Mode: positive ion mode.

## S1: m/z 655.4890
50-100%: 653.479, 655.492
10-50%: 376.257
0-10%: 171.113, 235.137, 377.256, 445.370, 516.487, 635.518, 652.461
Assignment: Formula: undetermined. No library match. RT = 11.7 min

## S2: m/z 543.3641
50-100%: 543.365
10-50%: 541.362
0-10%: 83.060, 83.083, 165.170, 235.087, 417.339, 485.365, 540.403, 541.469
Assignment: Ion formula probably C31H52NaO6+. This scan alone may not settle the call. RT = 11.8 min

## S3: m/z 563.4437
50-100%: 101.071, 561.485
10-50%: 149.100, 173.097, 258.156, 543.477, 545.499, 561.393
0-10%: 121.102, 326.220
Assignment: Small ions: 121.102 C9H13+, 101.071 C4H9N2O+. Formula: undetermined. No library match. RT = 11.9 min

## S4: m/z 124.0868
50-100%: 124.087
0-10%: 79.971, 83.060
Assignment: Composition C6H10N3+; not identified further. This scan alone may not settle the call. RT = 11.8 min

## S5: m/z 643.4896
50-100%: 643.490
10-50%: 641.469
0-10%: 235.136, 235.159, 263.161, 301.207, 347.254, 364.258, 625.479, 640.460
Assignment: Ion formula probably C38H68NaO6+. This scan alone may not settle the call. RT = 11.5 min

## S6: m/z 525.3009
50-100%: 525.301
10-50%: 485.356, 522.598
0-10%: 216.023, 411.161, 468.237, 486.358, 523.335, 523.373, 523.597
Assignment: Formula: undetermined. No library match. RT = 11.7 min

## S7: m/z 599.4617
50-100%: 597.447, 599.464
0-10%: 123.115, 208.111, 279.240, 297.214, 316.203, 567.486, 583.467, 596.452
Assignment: Ion formula probably C36H64NaO5+. Another ion of the same compound would help confirm this. RT = 11.7 min

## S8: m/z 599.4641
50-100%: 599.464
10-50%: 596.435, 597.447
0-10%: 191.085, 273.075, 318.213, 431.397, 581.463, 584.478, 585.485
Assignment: Ion formula probably C36H64NaO5+. Another ion of the same compound would help confirm this. RT = 11.8 min

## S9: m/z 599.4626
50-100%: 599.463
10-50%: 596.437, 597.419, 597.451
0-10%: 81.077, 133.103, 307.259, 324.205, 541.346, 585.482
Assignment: Ion formula probably C36H64NaO5+. Another ion of the same compound would help confirm this. RT = 11.9 min

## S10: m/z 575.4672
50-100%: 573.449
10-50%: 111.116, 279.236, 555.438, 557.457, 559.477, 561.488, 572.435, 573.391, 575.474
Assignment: Ion formula probably C36H63O5+. RT = 11.7 min

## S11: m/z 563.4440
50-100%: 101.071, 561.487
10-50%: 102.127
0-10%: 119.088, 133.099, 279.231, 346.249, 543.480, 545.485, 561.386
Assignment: Small ions: 102.127 C6H16N+, 101.071 C4H9N2O+. Formula: undetermined. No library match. RT = 11.8 min

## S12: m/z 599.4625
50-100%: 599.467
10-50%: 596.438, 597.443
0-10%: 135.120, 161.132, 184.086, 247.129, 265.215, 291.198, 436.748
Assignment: Ion formula probably C38H63O5+. This scan alone may not settle the call. RT = 11.8 min

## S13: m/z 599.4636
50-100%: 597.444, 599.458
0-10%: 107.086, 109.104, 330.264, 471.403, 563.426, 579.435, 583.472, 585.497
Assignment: Small ions: 107.086 C8H11+. Formula: undetermined. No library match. RT = 11.7 min

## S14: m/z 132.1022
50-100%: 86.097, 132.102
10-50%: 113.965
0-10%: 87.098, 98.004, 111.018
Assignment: [M+H]+ of C6H13NO2; a weak lead is Leucine, CC(C)CC(N)C(=O)O or something close to it. RT = 11.5 min.
Peaks: 132.102: C6H14NO2+ precursor; 86.097: C5H12N+ (loss of CH2O2)
Ranked candidates for C6H13NO2 [M+H]+: 0.61 Leucine, CC(C)CC(N)C(=O)O; 0.07 Isoleucine, CCC(C)C(N)C(=O)O; 0.32 none of these

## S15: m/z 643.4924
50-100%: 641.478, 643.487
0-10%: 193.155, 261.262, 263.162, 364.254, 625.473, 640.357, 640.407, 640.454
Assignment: Ion formula probably C38H68NaO6+. This scan alone may not settle the call. RT = 11.4 min

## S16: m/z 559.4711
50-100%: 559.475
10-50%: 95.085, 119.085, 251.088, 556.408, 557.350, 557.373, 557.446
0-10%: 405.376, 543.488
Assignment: Ion formula probably C36H63O4+. This scan alone may not settle the call. RT = 11.5 min

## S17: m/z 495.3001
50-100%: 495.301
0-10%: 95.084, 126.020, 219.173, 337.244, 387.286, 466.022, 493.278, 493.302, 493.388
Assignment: Composition C29H45NaO3P+; not identified further. Another ion of the same compound would help confirm this. RT = 11.6 min

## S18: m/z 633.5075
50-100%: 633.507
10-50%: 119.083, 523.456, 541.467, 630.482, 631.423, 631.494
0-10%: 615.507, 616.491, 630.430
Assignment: Ion formula probably C34H69N2O8+. This scan alone may not settle the call. RT = 11.9 min

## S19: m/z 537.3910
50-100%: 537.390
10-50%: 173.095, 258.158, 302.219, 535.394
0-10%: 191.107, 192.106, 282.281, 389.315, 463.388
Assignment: Ion formula probably C33H54NaO4+. Another ion of the same compound would help confirm this. RT = 11.8 min

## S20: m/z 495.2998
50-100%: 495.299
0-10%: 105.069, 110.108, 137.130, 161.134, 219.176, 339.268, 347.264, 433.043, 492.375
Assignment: Composition C29H45NaO3P+; not identified further. Another ion of the same compound would help confirm this. RT = 11.6 min

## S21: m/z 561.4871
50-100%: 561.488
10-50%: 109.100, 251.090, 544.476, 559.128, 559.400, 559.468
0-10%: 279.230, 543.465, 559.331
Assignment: Ion formula probably C36H65O4+. This scan alone may not settle the call. RT = 11.6 min

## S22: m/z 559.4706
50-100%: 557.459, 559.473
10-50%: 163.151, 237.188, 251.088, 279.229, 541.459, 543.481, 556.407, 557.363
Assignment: Ion formula probably C36H63O4+. RT = 11.5 min

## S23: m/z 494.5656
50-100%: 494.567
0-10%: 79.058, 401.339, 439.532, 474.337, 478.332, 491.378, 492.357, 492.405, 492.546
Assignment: Ion formula probably C34H72N+. RT = 11.7 min

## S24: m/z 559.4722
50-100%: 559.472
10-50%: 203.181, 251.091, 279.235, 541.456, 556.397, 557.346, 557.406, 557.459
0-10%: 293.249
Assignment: Ion formula probably C36H63O4+. This scan alone may not settle the call. RT = 11.5 min

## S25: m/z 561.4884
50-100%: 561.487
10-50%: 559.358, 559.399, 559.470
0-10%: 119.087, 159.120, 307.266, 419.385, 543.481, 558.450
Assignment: Ion formula probably C36H65O4+. RT = 11.6 min

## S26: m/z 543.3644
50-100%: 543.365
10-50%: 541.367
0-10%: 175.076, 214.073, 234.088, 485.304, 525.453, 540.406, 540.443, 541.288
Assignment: Ion formula probably C31H52NaO6+. This scan alone may not settle the call. RT = 11.9 min

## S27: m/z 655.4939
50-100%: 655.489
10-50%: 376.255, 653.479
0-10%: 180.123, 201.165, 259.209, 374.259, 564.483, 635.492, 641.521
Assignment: Formula: undetermined. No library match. RT = 11.8 min

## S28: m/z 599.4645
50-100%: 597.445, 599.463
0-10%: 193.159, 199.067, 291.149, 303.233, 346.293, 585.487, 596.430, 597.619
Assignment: Formula candidates: C33H63N2O7+ (56% of fragment height). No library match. RT = 11.7 min

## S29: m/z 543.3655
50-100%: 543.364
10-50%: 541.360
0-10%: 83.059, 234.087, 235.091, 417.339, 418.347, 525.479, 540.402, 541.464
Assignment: Ion formula probably C31H52NaO6+. This scan alone may not settle the call. RT = 11.8 min

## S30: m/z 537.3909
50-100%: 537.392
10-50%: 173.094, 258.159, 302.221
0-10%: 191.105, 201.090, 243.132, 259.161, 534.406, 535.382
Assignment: Ion formula probably C33H54NaO4+. Another ion of the same compound would help confirm this. RT = 11.9 min.
Peaks: 537.392: C33H54NaO4+ precursor; 258.159: C15H23NaO2+•; 191.105: C10H16NaO2+; 173.094: C10H14NaO+

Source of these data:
Organism or sample type: Mus musculus
MS platform: maXis
Preparation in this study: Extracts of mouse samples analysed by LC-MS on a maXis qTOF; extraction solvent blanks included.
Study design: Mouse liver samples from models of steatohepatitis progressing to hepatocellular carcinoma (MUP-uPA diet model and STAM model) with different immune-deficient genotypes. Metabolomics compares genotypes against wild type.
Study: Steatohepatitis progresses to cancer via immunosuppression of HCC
